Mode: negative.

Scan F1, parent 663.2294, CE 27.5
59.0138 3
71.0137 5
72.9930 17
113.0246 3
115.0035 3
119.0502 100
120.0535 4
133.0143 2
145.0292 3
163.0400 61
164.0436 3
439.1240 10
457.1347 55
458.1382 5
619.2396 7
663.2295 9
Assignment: C32H39O15-; most likely C32H40O15 as [M-H]-. No structure assigned.
Peaks:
663.2295 = precursor
619.2396 = C31H39O13- loss of CO2
163.0400 = C9H7O3-
119.0502 = C8H7O-
72.9930 = C2HO3-
71.0137 = C3H3O2-

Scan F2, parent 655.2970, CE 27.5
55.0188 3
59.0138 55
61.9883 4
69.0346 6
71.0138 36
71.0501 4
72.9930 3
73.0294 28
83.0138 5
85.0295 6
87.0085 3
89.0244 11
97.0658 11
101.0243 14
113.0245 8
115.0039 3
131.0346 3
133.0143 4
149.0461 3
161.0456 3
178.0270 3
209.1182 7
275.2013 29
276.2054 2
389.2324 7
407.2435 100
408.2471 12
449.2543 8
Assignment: C32H47O14-; most likely C32H48O14 as [M-H]-. No structure assigned.
Peaks:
449.2543 = C25H37O7-
209.1182 = C12H17O3-
113.0245 = C5H5O3-
101.0243 = C4H5O3-
97.0658 = C6H9O-
89.0244 = C3H5O3-
85.0295 = C4H5O2-
83.0138 = C4H3O2-
73.0294 = C3H5O2-
71.0138 = C3H3O2-
69.0346 = C4H5O-
59.0138 = C2H3O2-

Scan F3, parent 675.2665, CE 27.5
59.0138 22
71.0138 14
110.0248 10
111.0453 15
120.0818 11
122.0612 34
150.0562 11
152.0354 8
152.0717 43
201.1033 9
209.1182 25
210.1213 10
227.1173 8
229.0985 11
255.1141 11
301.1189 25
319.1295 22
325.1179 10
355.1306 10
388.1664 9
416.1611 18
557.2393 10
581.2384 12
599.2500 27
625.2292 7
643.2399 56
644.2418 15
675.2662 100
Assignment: C35H39N4O10-; most likely C35H40N4O10 as [M-H]-. No structure assigned. Class: Tetrapyrroles and derivatives.
Peaks:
675.2662 = precursor
581.2384 = C30H35N3O9-•
416.1611 = C21H24N2O7-•
388.1664 = C23H22N3O3-
355.1306 = C19H19N2O5-
325.1179 = C15H19NO7-•
255.1141 = C15H15N2O2-
229.0985 = C13H13N2O2-
227.1173 = C11H17NO4-•
209.1182 = C12H17O3-
201.1033 = C12H13N2O-
152.0717 = C8H10NO2-
152.0354 = C7H6NO3-
150.0562 = C8H8NO2-
122.0612 = C7H8NO-
120.0818 = C8H10N-
111.0453 = C6H7O2-
110.0248 = C5H4NO2-
71.0138 = C3H3O2-
59.0138 = C2H3O2-
Chance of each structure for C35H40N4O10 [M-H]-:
Ep-PxB-3, COC(=O)C1C(=O)c2c([nH]c(Cc3[nH]c(C=O)c(C)c3CCO)c2C)C1c1[nH]c(C=C2NC(=O)C(C(O)CO)=C2C)c(C)c1CCC(=O)O (in silico) (0.18)
not listed (0.82)

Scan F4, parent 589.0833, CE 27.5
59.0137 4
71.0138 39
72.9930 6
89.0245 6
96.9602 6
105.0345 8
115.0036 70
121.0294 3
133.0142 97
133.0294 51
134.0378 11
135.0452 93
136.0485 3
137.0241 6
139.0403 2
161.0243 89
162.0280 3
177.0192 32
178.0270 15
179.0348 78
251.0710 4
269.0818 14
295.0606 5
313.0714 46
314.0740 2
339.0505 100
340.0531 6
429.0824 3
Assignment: C26H21O16-; most likely C26H22O16 as [M-H]-. No structure assigned.
Peaks:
269.0818 = C16H13O4-
179.0348 = C9H7O4-
178.0270 = C9H6O4-•
177.0192 = C9H5O4-
161.0243 = C9H5O3-
137.0241 = C7H5O3-
135.0452 = C8H7O2-
134.0378 = C8H6O2-•
133.0294 = C8H5O2-
133.0142 = C4H5O5-
115.0036 = C4H3O4-
105.0345 = C7H5O-
89.0245 = C3H5O3-
72.9930 = C2HO3-
71.0138 = C3H3O2-
59.0137 = C2H3O2-

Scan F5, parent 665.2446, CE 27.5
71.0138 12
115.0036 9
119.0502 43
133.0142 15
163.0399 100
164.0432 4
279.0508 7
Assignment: C32H41O15-; most likely C32H42O15 as [M-H]-. No structure assigned.
Peaks:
163.0399 = C9H7O3-
133.0142 = C4H5O5-
119.0502 = C8H7O-
115.0036 = C4H3O4-
71.0138 = C3H3O2-

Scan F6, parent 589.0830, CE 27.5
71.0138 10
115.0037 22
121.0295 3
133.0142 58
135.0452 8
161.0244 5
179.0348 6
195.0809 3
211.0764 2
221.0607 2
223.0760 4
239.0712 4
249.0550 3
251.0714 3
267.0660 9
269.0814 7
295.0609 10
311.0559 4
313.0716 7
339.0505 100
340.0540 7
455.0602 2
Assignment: C26H21O16-; most likely C26H22O16 as [M-H]-. No structure assigned.

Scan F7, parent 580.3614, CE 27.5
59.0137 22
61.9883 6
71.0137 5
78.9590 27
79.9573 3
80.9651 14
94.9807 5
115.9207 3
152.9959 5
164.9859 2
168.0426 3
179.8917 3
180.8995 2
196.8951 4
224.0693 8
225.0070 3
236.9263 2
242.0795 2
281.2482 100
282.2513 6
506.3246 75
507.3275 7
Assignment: Ion formula C28H55NO9P-; adduct and structure open.

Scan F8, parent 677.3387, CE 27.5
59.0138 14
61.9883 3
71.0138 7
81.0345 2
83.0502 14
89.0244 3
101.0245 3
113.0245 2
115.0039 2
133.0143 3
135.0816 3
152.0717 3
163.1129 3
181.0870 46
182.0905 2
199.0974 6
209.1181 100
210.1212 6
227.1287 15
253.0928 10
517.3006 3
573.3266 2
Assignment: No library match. No confident formula. Low-mass fragments fit 83.0502 C5H7O-, 71.0138 C3H3O2-, 59.0138 C2H3O2-.

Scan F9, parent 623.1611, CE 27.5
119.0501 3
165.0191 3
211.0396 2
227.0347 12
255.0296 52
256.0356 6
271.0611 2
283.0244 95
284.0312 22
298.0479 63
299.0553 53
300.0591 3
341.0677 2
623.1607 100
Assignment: Ion formula C28H31O16-; adduct and structure open.

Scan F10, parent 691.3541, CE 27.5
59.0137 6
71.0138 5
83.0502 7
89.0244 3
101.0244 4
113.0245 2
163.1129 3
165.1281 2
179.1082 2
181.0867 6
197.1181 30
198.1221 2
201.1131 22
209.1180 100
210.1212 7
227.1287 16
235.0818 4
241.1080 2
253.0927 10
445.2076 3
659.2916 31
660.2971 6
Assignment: Best ion formula, uncertain: C33H55O15-.
Peaks:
253.0927 = C9H17O8-
227.1287 = C12H19O4-
209.1180 = C12H17O3-
201.1131 = C10H17O4-
197.1181 = C11H17O3-
181.0867 = C10H13O3-
83.0502 = C5H7O-
71.0138 = C3H3O2-
59.0137 = C2H3O2-

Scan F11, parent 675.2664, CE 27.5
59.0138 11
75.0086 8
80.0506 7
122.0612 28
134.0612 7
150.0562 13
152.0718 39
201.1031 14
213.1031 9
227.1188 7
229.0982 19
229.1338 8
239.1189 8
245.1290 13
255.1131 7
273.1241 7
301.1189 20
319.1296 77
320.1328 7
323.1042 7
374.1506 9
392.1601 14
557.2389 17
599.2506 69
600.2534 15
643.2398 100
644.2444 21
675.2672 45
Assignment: C35H39N4O10-; most likely C35H40N4O10 as [M-H]-. No structure assigned.

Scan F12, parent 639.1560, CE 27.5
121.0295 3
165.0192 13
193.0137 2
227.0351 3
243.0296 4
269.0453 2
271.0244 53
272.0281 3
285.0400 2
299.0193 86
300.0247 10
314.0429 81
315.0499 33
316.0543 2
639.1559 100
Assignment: Ion formula C28H31O17-; adduct and structure open.

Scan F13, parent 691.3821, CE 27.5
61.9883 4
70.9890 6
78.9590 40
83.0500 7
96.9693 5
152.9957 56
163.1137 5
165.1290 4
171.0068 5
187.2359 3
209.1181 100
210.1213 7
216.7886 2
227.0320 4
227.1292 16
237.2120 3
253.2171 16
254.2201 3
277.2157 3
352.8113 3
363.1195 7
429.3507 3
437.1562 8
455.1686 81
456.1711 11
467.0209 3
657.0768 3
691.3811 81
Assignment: Best ion formula, uncertain: C34H60O12P-.
Peaks:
691.3811 = precursor
455.1686 = C18H32O11P-
253.2171 = C16H29O2-
227.1292 = C12H19O4-
209.1181 = C12H17O3-
171.0068 = C3H8O6P-
165.1290 = C11H17O-
163.1137 = C11H15O-
152.9957 = C3H6O5P-
96.9693 = H2O4P-
83.0500 = C5H7O-
78.9590 = O3P-

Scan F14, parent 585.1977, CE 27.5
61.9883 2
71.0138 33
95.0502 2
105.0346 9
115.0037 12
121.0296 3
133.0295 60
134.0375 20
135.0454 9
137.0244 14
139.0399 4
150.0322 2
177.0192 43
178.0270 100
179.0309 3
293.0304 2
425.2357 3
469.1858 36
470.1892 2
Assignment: Best ion formula, uncertain: C30H33O12-.
Peaks:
178.0270 = C9H6O4-•
177.0192 = C9H5O4-
137.0244 = C7H5O3-
135.0454 = C8H7O2-
134.0375 = C8H6O2-•
133.0295 = C8H5O2-
115.0037 = C4H3O4-
105.0346 = C7H5O-
71.0138 = C3H3O2-

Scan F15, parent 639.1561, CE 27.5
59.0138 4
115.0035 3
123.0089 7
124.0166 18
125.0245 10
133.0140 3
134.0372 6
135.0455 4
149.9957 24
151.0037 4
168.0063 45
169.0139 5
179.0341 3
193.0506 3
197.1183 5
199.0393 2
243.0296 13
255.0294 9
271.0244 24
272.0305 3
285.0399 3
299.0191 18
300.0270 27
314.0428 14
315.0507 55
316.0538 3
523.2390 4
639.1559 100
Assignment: Ion formula C28H31O17-; adduct and structure open.

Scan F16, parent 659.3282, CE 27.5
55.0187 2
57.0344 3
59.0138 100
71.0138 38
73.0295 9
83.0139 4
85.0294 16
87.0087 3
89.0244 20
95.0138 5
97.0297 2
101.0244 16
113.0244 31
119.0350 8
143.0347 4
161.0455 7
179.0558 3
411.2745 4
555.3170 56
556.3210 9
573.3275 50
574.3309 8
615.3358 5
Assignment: Best ion formula, uncertain: C32H51O14-.
Peaks:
161.0455 = C6H9O5-
143.0347 = C6H7O4-
119.0350 = C4H7O4-
113.0244 = C5H5O3-
101.0244 = C4H5O3-
95.0138 = C5H3O2-
89.0244 = C3H5O3-
85.0294 = C4H5O2-
73.0295 = C3H5O2-
71.0138 = C3H3O2-
59.0138 = C2H3O2-

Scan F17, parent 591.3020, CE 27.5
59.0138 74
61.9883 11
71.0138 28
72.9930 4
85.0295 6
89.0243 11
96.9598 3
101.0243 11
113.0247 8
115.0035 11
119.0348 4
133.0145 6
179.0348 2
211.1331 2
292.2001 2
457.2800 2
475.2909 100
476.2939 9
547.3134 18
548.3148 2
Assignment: Best ion formula, uncertain: C28H47O13-.
Peaks:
547.3134 = C27H47O11- loss of CO2
133.0145 = C4H5O5-
115.0035 = C4H3O4-
113.0247 = C5H5O3-
101.0243 = C4H5O3-
89.0243 = C3H5O3-
85.0295 = C4H5O2-
71.0138 = C3H3O2-
59.0138 = C2H3O2-

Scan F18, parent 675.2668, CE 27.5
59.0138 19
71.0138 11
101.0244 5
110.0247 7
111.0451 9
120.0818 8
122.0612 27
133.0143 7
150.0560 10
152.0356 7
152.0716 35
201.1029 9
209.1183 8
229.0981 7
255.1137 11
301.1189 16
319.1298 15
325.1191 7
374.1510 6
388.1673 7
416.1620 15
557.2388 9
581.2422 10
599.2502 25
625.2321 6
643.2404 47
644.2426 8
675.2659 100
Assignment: C35H39N4O10-; most likely C35H40N4O10 as [M-H]-. No structure assigned. Class: Tetrapyrroles and derivatives.
Peaks:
675.2659 = precursor
625.2321 = C34H33N4O8- loss of CH6O2
557.2388 = C28H35N3O9-•
416.1620 = C24H22N3O4-
388.1673 = C23H22N3O3-
374.1510 = C22H20N3O3-
319.1298 = C16H19N2O5-
255.1137 = C15H15N2O2-
229.0981 = C13H13N2O2-
209.1183 = C12H17O3-
201.1029 = C12H13N2O-
152.0716 = C8H10NO2-
152.0356 = C7H6NO3-
150.0560 = C8H8NO2-
133.0143 = C4H5O5-
122.0612 = C7H8NO-
120.0818 = C8H10N-
111.0451 = C6H7O2-
110.0247 = C5H4NO2-
101.0244 = C4H5O3-
71.0138 = C3H3O2-
59.0138 = C2H3O2-
Chance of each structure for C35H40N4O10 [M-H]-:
Ep-PxB-3, COC(=O)C1C(=O)c2c([nH]c(Cc3[nH]c(C=O)c(C)c3CCO)c2C)C1c1[nH]c(C=C2NC(=O)C(C(O)CO)=C2C)c(C)c1CCC(=O)O (in silico) (0.18)
not listed (0.82)

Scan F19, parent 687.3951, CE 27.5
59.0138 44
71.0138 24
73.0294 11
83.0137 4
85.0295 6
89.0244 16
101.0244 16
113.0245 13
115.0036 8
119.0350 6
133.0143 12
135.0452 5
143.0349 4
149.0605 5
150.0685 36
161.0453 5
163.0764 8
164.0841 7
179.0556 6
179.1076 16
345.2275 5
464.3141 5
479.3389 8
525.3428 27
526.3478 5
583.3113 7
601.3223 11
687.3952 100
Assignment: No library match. No confident formula. Mass differences fit C6H10O5 to 525.3428. Low-mass fragments fit 115.0036 C4H3O4-, 113.0245 C5H5O3-, 101.0244 C4H5O3-, 89.0244 C3H5O3-, 85.0295 C4H5O2-, 83.0137 C4H3O2-, 73.0294 C3H5O2-, 71.0138 C3H3O2-, 59.0138 C2H3O2-. Often a marker: 113.0245 (hexuronic acid or hexose fragment), 89.0244 (lactate); isomers are possible.

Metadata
Source given for the study: Solanum nigrum
MS platform: Q Exactive
Data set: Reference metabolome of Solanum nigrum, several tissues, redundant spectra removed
